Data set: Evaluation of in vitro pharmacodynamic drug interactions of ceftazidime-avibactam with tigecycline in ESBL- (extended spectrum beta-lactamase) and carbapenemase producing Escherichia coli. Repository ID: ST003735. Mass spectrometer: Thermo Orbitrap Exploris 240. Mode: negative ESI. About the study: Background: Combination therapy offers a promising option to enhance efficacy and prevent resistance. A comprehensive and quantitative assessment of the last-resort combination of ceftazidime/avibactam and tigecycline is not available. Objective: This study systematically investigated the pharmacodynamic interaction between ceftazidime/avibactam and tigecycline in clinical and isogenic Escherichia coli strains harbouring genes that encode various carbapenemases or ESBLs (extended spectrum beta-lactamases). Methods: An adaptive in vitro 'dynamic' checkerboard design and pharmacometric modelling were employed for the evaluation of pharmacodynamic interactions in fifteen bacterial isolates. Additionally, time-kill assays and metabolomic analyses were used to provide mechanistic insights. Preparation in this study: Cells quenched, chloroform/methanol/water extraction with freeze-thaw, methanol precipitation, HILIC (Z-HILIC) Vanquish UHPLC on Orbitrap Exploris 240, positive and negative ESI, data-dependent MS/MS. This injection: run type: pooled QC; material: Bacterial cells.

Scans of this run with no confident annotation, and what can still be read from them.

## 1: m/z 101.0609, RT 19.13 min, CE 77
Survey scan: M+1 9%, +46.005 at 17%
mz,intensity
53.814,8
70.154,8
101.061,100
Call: Composition C5H9O2-; not identified further. This scan alone may not settle the call.

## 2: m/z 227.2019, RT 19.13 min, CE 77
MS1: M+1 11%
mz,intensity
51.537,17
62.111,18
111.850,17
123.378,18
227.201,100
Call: Composition C14H27O2-; not identified further. This scan alone may not settle the call.

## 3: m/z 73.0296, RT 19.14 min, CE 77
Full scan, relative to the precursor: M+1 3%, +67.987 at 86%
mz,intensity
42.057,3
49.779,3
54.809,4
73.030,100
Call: Tentative composition C3H5O2-. This scan alone may not settle the call.

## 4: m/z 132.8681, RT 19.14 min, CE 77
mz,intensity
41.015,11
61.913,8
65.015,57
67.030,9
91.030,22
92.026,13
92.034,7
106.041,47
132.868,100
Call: Unknown.

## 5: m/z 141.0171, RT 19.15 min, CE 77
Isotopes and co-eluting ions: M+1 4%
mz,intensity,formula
49.810,3,
59.014,100,C2H3O2- (loss of C2H3NaO2)
68.763,2,
77.733,3,
Call: Tentative composition C4H6NaO4-. This ion alone may not settle the call. (p = 0.81)

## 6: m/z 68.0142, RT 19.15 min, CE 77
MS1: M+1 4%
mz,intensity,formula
47.567,4,
47.857,4,
50.004,62,C3N- (loss of H2O)
57.210,4,
65.176,5,
68.014,100,C3H2NO- precursor
Call: C3H2NO-; most likely C3H3NO as [M-H]-. No structure assigned. This scan alone may not settle the call. (p = 0.86)

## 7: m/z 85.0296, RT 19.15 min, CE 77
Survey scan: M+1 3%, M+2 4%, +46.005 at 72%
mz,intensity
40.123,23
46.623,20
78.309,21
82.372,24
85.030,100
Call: Tentative composition C4H5O2-. This scan alone may not settle the call.

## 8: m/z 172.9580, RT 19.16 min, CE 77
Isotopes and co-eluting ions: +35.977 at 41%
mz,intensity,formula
62.226,3,
76.970,27,CHO2S- (loss of CH4O3S)
90.257,4,
105.681,4,
118.131,4,
154.948,100,C2H3O4S2- (loss of H2O)
Call: Tentative composition C2H5O5S2-. This scan alone may not settle the call. (p = 0.84)

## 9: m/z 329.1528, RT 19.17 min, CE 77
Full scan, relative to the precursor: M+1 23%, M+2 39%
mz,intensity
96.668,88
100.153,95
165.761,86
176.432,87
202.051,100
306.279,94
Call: Tentative composition C17H26ClO4-. This scan alone may not settle the call. Some main peaks are unassigned, so the spectrum may be mixed.

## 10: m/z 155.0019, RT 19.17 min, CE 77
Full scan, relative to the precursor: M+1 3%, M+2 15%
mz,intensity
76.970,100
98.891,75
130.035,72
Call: Tentative composition C3H7O5S-.

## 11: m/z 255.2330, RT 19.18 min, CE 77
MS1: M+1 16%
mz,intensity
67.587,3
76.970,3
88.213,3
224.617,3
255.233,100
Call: Composition C16H31O2-; not identified further. This scan alone may not settle the call.

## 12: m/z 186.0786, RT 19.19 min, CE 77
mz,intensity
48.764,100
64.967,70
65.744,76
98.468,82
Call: Composition C9H8N5-; not identified further. This scan alone may not settle the call. Some main peaks are unassigned, so the spectrum may be mixed.

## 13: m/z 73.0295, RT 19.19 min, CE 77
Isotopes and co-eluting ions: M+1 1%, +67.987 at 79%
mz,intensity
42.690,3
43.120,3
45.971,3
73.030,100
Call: Composition C3H5O2-; not identified further. This scan alone may not settle the call.

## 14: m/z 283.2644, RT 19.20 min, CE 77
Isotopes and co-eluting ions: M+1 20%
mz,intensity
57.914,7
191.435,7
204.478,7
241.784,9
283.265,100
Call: Composition C18H35O2-; not identified further. This scan alone may not settle the call.

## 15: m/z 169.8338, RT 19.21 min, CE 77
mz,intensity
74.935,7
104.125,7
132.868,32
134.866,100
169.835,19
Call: Likely inorganic or metal-containing ion. This scan alone may not settle the call. (p = 0.78)
